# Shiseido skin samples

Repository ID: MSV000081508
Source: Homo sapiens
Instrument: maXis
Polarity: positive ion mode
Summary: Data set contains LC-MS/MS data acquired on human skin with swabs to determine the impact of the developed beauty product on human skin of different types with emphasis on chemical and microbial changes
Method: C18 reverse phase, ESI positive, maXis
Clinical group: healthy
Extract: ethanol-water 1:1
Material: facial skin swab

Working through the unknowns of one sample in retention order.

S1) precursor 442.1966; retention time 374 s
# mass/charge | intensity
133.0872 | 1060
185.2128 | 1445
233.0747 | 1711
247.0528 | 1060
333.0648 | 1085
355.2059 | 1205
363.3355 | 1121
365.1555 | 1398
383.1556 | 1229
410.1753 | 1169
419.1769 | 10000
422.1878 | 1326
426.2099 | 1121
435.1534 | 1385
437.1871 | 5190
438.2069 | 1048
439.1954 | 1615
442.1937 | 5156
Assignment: Losses from the precursor: HF to 422.1878.

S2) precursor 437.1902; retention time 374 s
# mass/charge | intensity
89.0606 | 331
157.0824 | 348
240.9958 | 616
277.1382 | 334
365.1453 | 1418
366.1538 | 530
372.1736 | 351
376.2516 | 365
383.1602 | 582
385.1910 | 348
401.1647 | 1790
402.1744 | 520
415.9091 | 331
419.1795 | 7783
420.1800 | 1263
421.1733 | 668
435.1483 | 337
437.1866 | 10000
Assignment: Losses from the precursor: H2O to 419.1795. Tentative formulas, best first: C19H30N2NaO8+ (score 0.76, explains 72%). The first would be C19H30N2O8 as [M+Na]+. If C19H30N2NaO8+: fragments: 419.1795 C19H28N2NaO7+, 157.0824 C6H14NaO3+, 89.0606 C4H9O2+.

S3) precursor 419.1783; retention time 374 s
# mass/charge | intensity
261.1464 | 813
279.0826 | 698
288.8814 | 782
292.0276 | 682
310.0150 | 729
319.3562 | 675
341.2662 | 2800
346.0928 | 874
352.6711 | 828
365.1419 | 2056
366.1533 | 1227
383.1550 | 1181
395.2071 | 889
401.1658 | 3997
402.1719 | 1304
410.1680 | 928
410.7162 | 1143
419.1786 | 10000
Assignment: Losses from the precursor: H2O to 401.1658, 2 H2O to 383.1550.

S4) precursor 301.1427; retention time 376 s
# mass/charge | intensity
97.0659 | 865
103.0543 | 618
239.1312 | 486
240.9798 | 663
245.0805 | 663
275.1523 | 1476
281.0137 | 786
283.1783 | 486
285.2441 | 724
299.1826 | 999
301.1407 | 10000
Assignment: Composition C16H22NaO4+; not identified further. This ion alone may not settle the call.

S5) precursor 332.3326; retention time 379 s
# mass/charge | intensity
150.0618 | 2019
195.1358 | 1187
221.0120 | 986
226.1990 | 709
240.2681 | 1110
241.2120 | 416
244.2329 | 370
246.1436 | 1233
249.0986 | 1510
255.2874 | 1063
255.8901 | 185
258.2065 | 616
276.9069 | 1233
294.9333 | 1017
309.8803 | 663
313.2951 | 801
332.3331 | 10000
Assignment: Tentative composition C23H42N+. A better scan would help confirm this.

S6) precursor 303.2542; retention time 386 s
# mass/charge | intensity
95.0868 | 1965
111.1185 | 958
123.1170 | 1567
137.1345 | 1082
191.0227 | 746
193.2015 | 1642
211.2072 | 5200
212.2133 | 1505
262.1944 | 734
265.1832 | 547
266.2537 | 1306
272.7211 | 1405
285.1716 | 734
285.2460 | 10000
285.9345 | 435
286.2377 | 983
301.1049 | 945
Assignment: A weak lead: MG 14:0, C17H34O4, [M+H]+.
Peak assignments: 285.2460 C17H33O3+ loss of H2O | 211.2072 C14H27O+ loss of C3H8O3 | 137.1345 C10H17+ loss of C7H18O4 | 123.1170 C9H15+ loss of C8H20O4 | 111.1185 C8H15+ loss of C9H20O4 | 95.0868 C7H11+

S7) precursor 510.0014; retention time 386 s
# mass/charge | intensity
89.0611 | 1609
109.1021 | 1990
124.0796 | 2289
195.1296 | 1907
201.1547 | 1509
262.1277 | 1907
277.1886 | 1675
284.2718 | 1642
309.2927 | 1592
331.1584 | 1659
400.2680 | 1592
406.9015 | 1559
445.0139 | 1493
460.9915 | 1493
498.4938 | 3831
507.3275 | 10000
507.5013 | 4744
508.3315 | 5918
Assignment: By mass alone: 109.1021 C8H13+, 89.0611 C4H9O2+.

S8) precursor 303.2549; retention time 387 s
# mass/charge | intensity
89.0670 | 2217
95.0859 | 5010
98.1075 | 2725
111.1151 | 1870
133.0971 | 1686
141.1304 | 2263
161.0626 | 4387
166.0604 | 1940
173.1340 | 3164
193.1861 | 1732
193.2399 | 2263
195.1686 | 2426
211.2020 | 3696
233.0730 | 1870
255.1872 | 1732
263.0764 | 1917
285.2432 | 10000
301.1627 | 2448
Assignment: A weak lead: MG 14:0, C17H34O4, [M+H]+. Much of the strong signal is not assigned to this ion.

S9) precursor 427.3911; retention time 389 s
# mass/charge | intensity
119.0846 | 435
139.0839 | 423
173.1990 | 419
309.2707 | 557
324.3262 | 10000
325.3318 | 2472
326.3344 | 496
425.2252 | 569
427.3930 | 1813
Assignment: Tentatively carboxymethyl-dimethyl-[3-(octadecanoylamino)propyl]azanium, CCCCCCCCCCCCCCCCCC(=O)NCCC[N+](C)(C)CC(=O)[O-] or a related isomer (C25H50N2O3, [M+H]+).
Peak assignments: 427.3930 C25H51N2O3+ (precursor) | 324.3262 C21H42NO+ loss of C4H9NO2 | 119.0846 C9H11+
Chance of each structure for C25H50N2O3 [M+H]+: carboxymethyl-dimethyl-[3-(octadecanoylamino)propyl]azanium, CCCCCCCCCCCCCCCCCC(=O)NCCC[N+](C)(C)CC(=O)[O-], p=56% | other, p=44%

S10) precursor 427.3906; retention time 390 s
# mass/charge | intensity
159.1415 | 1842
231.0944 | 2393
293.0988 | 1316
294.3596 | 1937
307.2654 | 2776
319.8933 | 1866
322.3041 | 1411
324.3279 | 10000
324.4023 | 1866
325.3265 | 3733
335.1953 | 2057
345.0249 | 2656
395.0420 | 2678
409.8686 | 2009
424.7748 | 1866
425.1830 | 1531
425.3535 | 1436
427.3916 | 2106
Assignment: Tentative composition C25H51N2O3+. Much of the strong signal is not assigned to this ion.

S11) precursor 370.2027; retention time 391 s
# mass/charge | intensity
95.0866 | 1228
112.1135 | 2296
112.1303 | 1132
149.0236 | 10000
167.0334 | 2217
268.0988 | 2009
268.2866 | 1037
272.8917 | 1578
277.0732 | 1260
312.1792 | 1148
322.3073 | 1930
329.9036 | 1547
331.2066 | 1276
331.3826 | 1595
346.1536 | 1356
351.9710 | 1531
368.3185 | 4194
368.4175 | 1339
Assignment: Tentative composition C22H28NO4+.

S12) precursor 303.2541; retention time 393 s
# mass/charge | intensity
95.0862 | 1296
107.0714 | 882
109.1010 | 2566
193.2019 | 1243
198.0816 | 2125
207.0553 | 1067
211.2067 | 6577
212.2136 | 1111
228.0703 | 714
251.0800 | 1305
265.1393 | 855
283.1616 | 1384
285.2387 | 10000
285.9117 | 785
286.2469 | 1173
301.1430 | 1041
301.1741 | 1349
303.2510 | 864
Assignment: Composition C17H35O4+; not identified further. Much of the strong signal is not assigned to this ion.

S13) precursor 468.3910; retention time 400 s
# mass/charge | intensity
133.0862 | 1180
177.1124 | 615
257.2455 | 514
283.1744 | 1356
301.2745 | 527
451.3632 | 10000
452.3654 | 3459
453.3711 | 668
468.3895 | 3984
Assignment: Tentatively Hexaethylene glycol monododecyl ether, CCCCCCCCCCCCOCCOCCOCCOCCOCCOCCO or a related isomer (C24H50O7, [M+NH4]+). Likely class: Organooxygen compounds.
Peak assignments: 468.3895 C24H54NO7+ (precursor) | 451.3632 C24H51O7+ loss of NH3 | 283.1744 C12H27O7+ loss of C12H27N | 257.2455 C16H33O2+
Chance of each structure for C24H50O7 [M+NH4]+: Hexaethylene glycol monododecyl ether, CCCCCCCCCCCCOCCOCCOCCOCCOCCOCCO, p=70% | other, p=30%

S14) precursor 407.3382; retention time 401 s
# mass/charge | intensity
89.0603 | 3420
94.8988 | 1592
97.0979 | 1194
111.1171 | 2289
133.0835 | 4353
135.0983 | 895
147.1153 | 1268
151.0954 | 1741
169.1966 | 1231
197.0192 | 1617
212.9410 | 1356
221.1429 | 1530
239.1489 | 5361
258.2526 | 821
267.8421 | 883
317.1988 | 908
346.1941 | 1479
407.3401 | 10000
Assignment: Tentatively Laureth-5, CCCCCCCCCCCCOCCOCCOCCOCCOCCO or a related isomer (C22H46O6, [M+H]+).

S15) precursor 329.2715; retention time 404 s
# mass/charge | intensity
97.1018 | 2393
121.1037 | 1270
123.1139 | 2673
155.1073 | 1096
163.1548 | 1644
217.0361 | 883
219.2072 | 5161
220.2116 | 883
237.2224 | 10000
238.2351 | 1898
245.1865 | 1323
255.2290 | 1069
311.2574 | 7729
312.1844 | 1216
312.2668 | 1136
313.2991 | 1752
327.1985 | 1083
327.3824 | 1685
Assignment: A weak lead: MG 16:1, C19H36O4, [M+H]+.
Peak assignments: 311.2574 C19H35O3+ loss of H2O | 237.2224 C16H29O+ loss of C3H8O3 | 155.1073 C9H15O2+ loss of C10H22O2 | 97.1018 C7H13+

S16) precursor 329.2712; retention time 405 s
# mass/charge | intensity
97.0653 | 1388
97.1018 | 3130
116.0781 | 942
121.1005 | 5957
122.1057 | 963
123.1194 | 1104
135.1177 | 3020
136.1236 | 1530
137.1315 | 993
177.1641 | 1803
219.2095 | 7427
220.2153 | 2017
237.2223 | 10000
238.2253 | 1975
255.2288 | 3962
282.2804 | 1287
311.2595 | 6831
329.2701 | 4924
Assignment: Probably MG 16:1, C19H36O4, as [M+H]+.
Peak assignments: 329.2701 C19H37O4+ (precursor) | 311.2595 C19H35O3+ loss of H2O | 237.2223 C16H29O+ loss of C3H8O3 | 219.2095 C16H27+ loss of C3H10O4 | 177.1641 C13H21+ loss of C6H16O4 | 137.1315 C10H17+ loss of C9H20O4 | 135.1177 C10H15+ loss of C9H22O4 | 121.1005 C9H13+ | 97.1018 C7H13+ | 97.0653 C6H9O+

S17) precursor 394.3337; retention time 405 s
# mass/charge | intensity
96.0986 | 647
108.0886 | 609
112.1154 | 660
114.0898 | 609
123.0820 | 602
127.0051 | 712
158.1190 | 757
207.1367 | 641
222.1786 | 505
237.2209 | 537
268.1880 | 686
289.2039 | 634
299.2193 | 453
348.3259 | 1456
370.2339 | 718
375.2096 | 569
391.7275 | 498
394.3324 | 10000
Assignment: Tentative composition C24H44NO3+.

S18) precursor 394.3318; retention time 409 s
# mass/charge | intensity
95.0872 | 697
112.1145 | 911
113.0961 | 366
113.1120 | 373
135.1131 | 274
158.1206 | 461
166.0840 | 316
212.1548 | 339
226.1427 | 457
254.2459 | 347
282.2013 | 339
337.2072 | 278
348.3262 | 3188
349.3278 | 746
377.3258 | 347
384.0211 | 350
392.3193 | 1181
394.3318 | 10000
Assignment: Tentative composition C24H44NO3+.
Peak assignments: 394.3318 C24H44NO3+ (precursor) | 348.3262 C23H42NO+ loss of CH2O2 | 254.2459 C16H32NO+ loss of C8H12O2 | 226.1427 C12H20NO3+ loss of C12H24 | 113.0961 C7H13O+ | 95.0872 C7H11+

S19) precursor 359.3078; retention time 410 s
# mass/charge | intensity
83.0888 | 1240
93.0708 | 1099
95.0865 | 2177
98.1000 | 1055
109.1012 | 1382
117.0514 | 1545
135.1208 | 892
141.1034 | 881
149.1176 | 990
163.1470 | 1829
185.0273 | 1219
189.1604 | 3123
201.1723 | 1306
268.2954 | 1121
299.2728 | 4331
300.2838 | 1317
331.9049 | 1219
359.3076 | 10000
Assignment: Tentative composition C23H39N2O+. A better scan would help confirm this.

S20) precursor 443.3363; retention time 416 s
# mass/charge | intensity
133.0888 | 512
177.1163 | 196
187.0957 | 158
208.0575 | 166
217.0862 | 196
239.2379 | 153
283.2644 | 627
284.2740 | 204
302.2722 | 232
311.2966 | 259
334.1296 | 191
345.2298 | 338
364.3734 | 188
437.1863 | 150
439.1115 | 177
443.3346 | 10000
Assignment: Composition C23H48NaO6+; not identified further. This ion alone may not settle the call.

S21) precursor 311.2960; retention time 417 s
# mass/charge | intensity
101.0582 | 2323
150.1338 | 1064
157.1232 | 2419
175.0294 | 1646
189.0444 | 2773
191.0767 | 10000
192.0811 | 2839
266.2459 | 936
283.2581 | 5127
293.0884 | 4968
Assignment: Tentative composition C20H39O2+. A better scan would help confirm this.

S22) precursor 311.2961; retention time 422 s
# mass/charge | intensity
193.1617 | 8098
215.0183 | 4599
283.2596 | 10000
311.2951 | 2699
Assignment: Tentative composition C20H39O2+. Much of the strong signal is not assigned to this ion.

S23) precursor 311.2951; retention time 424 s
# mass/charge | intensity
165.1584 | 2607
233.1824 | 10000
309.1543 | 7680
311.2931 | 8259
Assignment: Tentative composition C20H39O2+. A better scan would help confirm this.

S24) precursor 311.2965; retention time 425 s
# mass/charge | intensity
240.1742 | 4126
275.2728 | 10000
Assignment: Tentative composition C20H39O2+. A better scan would help confirm this.
Peak assignments: 275.2728 C20H35+ loss of 2 H2O
Chance of each structure for C20H38O2 [M+H]+: oleyl acetate, CCCCCCCCC=CCCCCCCCCOC(C)=O, p=8% | 2-methylpropyl (Z)-hexadec-11-enoate, CCCCC=CCCCCCCCCCC(=O)OCC(C)C, p=3% | Vaccenyl acetate, CCCCCCC=CCCCCCCCCCCOC(C)=O, p=3% | other, p=86%

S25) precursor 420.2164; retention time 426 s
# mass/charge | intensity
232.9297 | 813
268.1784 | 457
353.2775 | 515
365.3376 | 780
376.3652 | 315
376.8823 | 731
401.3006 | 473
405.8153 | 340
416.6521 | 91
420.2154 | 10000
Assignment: Composition C24H31NNaO4+; not identified further. This ion alone may not settle the call.
